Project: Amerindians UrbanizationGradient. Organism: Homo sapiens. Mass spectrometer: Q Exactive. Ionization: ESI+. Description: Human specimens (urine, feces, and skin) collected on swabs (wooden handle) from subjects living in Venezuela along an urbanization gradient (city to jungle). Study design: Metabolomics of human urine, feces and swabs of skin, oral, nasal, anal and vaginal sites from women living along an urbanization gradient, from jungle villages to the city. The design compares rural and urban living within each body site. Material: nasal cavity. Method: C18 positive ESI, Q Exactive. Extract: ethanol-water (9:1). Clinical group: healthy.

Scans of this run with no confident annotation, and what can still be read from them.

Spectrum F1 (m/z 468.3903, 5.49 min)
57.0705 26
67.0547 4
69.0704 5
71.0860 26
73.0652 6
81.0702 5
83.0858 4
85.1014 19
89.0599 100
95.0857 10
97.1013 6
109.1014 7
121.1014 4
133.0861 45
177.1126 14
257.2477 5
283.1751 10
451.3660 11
Losses from the precursor: NH3 to 451.3660. Tentatively Hexaethylene glycol monododecyl ether, CCCCCCCCCCCCOCCOCCOCCOCCOCCOCCO or a related isomer (C24H50O7, [M+NH4]+). Likely class: Organooxygen compounds. Estimated probability 0.55.
Candidates for C24H50O7 [M+NH4]+, with the chance of each: Hexaethylene glycol monododecyl ether, CCCCCCCCCCCCOCCOCCOCCOCCOCCOCCO: 55% | none of these: 45%

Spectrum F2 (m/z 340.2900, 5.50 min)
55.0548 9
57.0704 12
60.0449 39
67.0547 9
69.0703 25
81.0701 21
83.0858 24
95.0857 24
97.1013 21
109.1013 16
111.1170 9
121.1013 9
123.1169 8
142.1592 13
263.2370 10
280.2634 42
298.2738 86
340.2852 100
Fragments with one fitting formula: 95.0857 C7H11+, 69.0703 C5H9+, 60.0449 C2H6NO+. Formula: undetermined. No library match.

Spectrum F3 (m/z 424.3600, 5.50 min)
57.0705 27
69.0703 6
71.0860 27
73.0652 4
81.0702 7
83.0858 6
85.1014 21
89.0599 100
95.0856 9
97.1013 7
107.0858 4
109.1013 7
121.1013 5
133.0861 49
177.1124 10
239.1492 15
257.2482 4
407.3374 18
Tentatively Laureth-5, CCCCCCCCCCCCOCCOCCOCCOCCOCCO or a related isomer (C22H46O6, [M+NH4]+). Likely class: Organooxygen compounds. Estimated probability 0.68.
Candidates for C22H46O6 [M+NH4]+, with the chance of each: Laureth-5, CCCCCCCCCCCCOCCOCCOCCOCCOCCO: 68% | CCCCCC(C)CCCCCOCCOCCOCCOCCOCCO: 7% | CCCCCCCCC(C)CCOCCOCCOCCOCCOCCO: 6% | CCCCCCC(C)CCCCOCCOCCOCCOCCOCCO: 3% | none of these: 16%

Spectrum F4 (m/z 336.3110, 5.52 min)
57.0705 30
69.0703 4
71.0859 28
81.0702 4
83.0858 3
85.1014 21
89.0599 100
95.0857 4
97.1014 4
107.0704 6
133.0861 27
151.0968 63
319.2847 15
Losses from the precursor: NH3 to 319.2847. Likely Triethylene Glycol Monododecyl Ether, CCCCCCCCCCCCOCCOCCOCCO or a close isomer (C18H38O4, [M+NH4]+). Likely class: Organooxygen compounds. Estimated probability 0.79.
Candidates for C18H38O4 [M+NH4]+, with the chance of each: Triethylene Glycol Monododecyl Ether, CCCCCCCCCCCCOCCOCCOCCO: 79% | 2-[2-[2-(10-methylundecoxy)ethoxy]ethoxy]ethanol, CC(C)CCCCCCCCCOCCOCCOCCO: 3% | none of these: 18%

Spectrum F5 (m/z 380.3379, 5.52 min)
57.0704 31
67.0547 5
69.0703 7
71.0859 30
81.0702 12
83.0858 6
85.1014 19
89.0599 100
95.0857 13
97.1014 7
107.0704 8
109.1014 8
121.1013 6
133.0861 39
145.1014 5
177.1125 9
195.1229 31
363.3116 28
Losses from the precursor: NH3 to 363.3116. Likely 3,6,9,12-Tetraoxatetracosan-1-ol, CCCCCCCCCCCCOCCOCCOCCOCCO or a close isomer (C20H42O5, [M+NH4]+). Likely class: Organooxygen compounds. Estimated probability 0.77.
Candidates for C20H42O5 [M+NH4]+, with the chance of each: 3,6,9,12-Tetraoxatetracosan-1-ol, CCCCCCCCCCCCOCCOCCOCCOCCO: 77% | 2-[2-[2-[2-(5-methylundecoxy)ethoxy]ethoxy]ethoxy]ethanol, CCCCCCC(C)CCCCOCCOCCOCCOCCO: 5% | none of these: 18%

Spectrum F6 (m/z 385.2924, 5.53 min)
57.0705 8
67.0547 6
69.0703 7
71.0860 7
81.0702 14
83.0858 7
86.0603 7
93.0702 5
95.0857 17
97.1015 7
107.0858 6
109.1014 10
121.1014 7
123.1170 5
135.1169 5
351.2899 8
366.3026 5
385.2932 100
Likely 3,6,9,12-Tetraoxatetracosan-1-ol, CCCCCCCCCCCCOCCOCCOCCOCCO or a close isomer (C20H42O5, [M+Na]+). Likely class: Organooxygen compounds. This ion alone may not settle the call. Estimated probability 0.74.

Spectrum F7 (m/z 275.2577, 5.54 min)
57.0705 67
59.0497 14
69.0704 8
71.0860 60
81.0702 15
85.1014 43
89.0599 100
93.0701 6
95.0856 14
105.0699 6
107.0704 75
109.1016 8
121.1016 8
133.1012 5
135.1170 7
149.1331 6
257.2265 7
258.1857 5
Likely 2-(2-dodecoxyethoxy)ethanol, CCCCCCCCCCCCOCCOCCO or a close isomer (C16H34O3, [M+H]+). Likely class: Organooxygen compounds. Estimated probability 0.75.
Candidates for C16H34O3 [M+H]+, with the chance of each: 2-(2-dodecoxyethoxy)ethanol, CCCCCCCCCCCCOCCOCCO: 75% | none of these: 25%

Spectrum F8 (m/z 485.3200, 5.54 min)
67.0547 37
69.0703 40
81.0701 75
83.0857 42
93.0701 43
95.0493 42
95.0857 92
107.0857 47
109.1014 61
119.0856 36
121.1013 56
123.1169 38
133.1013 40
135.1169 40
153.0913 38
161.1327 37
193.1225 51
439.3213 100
Fragments with one fitting formula: 109.1014 C8H13+, 95.0857 C7H11+, 81.0701 C6H9+. Formula: undetermined. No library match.

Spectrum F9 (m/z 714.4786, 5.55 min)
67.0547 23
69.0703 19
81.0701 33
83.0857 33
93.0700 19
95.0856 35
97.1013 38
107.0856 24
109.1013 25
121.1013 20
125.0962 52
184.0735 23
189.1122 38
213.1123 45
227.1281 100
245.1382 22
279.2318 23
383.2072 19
Best ion formula, uncertain: C38H68NO11+. Estimated probability 0.55.

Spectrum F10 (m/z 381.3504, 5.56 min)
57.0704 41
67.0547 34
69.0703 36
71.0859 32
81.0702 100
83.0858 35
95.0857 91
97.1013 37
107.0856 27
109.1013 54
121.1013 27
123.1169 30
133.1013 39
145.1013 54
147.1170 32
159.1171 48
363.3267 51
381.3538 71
Ion C28H45+, likely [M+H-2H2O]+ of C28H48O2; structure open. Likely class: Steroids and steroid derivatives. Estimated probability 0.82.

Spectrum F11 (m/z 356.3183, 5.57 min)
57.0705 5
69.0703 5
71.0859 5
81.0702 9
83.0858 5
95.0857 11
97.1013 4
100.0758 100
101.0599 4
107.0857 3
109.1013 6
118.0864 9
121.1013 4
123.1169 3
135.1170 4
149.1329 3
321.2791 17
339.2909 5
Fragments with one fitting formula: 118.0864 C5H12NO2+, 95.0857 C7H11+, 81.0702 C6H9+. Formula: undetermined. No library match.

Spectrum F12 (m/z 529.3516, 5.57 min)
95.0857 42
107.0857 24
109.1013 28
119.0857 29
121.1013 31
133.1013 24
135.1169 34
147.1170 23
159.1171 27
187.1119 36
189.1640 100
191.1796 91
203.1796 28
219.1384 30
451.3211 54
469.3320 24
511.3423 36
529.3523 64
Losses from the precursor: H2O to 511.3423, C2H4O2 to 469.3320. Best ion formula, uncertain: C30H50NaO6+. A better scan would help confirm this. Estimated probability 0.77.

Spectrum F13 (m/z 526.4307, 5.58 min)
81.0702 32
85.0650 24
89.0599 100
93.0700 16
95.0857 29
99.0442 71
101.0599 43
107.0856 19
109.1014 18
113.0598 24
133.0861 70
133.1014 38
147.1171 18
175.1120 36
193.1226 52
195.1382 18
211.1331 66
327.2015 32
Ion C27H60NO8+, likely [M+NH4]+ of C27H56O8; structure open. Likely class: Organooxygen compounds. A better scan would help confirm this. Estimated probability 0.91.
Candidates for C27H56O8 [M+NH4]+, with the chance of each: CCCCCCCCCCCCCOCCOCCOCCOCCOCCOCCOCCO: 17% | CCCCCCCCCCCC(C)OCCOCCOCCOCCOCCOCCOCCO (in silico): 9% | none of these: 74%

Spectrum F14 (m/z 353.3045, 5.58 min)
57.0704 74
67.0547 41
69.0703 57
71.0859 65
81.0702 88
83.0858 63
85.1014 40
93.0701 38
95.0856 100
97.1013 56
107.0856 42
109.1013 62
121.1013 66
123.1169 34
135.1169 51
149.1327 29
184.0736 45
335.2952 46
Losses from the precursor: H2O to 335.2952. Fragments with one fitting formula: 95.0856 C7H11+, 81.0702 C6H9+, 57.0704 C4H9+. Formula: undetermined. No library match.

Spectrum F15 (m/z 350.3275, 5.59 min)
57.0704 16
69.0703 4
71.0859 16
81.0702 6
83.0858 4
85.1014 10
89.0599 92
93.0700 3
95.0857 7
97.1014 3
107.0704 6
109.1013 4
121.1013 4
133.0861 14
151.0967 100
Tentatively 2-[2-(2-tridecoxyethoxy)ethoxy]ethanol, CCCCCCCCCCCCCOCCOCCOCCO or a related isomer (C19H40O4, [M+NH4]+). Likely class: Organooxygen compounds. Estimated probability 0.56.
Candidates for C19H40O4 [M+NH4]+, with the chance of each: 2-[2-(2-tridecoxyethoxy)ethoxy]ethanol, CCCCCCCCCCCCCOCCOCCOCCO: 56% | 2-[2-[2-(11-methyldodecoxy)ethoxy]ethoxy]ethanol, CC(C)CCCCCCCCCCOCCOCCOCCO: 7% | none of these: 37%

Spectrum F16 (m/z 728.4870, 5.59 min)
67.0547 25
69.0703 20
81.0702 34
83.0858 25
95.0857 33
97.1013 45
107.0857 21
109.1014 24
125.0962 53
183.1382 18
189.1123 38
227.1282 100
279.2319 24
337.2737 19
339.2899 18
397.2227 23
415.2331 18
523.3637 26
Fragments with one fitting formula: 97.1013 C7H13+, 95.0857 C7H11+, 81.0702 C6H9+. Formula candidates: C39H71NO9P+ 0.51. Top candidate: [M+H]+ of C39H70NO9P. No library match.

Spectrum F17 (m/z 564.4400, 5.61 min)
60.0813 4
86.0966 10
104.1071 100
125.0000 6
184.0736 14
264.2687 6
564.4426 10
Ion C30H63NO6P+, likely [M+H]+ of C30H62NO6P; structure open. Likely class: Glycerophospholipids. Estimated probability 0.93.

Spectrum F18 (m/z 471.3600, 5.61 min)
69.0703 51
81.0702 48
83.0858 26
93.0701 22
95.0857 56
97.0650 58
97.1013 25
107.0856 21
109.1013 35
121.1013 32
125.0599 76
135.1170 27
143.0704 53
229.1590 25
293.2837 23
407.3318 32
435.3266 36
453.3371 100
Fragments with one fitting formula: 97.0650 C6H9O+, 95.0857 C7H11+, 69.0703 C5H9+. Formula: undetermined. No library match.

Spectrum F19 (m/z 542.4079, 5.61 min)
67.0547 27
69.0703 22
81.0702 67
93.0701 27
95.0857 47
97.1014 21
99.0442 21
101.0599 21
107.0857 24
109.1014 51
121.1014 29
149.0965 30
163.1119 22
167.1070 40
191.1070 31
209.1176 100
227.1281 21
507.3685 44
Best ion formula, uncertain: C30H56NO7+. A better scan would help confirm this. Estimated probability 0.71.
Candidates for C30H52O7 [M+NH4]+, with the chance of each: Cubensic acid, CCC(C)CC(C=C(C)C(O)C(C)C=CC(O)C(C)C=CC(O)C(C)C=C(C)C(O)C(C)C(=O)O)CO: 8% | C=CC(C=C(O)C(O)C(C)C=CC(O)C(C)CCC(O)C(C)C=C(C)C(O)C(C)C(=O)O)CC(C)CC: 8% | none of these: 84%

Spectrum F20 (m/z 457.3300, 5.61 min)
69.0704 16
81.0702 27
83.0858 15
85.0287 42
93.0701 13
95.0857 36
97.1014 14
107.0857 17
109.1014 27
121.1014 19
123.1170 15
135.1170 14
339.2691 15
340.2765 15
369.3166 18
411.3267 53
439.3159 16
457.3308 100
Losses from the precursor: CH2O2 to 411.3267. Best ion formula, uncertain: C29H45O4+. This ion alone may not settle the call. Estimated probability 0.60.

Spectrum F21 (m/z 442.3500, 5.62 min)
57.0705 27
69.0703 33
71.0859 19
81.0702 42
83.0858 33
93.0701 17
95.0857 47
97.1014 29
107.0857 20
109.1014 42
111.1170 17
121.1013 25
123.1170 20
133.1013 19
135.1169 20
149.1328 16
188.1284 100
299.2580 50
Best ion formula, uncertain: C25H48NO5+. A better scan would help confirm this. Estimated probability 0.60.

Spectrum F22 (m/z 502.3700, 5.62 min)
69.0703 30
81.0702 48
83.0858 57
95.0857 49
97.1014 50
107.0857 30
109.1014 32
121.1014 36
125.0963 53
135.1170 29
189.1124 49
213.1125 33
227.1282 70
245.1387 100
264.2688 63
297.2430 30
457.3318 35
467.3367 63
Fragments with one fitting formula: 97.1014 C7H13+, 95.0857 C7H11+, 83.0858 C6H11+. Formula: undetermined. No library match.

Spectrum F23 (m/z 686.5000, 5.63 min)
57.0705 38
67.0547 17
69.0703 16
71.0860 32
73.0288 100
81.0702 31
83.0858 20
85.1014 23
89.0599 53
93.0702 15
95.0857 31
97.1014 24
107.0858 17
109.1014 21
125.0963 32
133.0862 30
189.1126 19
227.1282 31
Fragments with one fitting formula: 89.0599 C4H9O2+, 73.0288 C3H5O2+, 57.0705 C4H9+. Possible markers: 89.0599 (polyethylene glycol unit). Formula: undetermined. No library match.

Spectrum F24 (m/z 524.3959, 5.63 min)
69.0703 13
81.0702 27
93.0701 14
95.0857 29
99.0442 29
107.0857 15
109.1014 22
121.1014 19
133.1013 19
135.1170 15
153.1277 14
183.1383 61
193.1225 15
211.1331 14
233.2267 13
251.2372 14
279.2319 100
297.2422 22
Best ion formula, uncertain: C30H54NO6+. This ion alone may not settle the call. Estimated probability 0.61.

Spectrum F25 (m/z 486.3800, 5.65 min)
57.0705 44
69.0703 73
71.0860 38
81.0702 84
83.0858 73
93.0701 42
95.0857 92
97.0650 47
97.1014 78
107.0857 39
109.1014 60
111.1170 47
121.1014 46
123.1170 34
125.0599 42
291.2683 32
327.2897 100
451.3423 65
Losses from the precursor: H2O + NH3 to 451.3423. Best ion formula, uncertain: C27H52NO6+. Estimated probability 0.59.
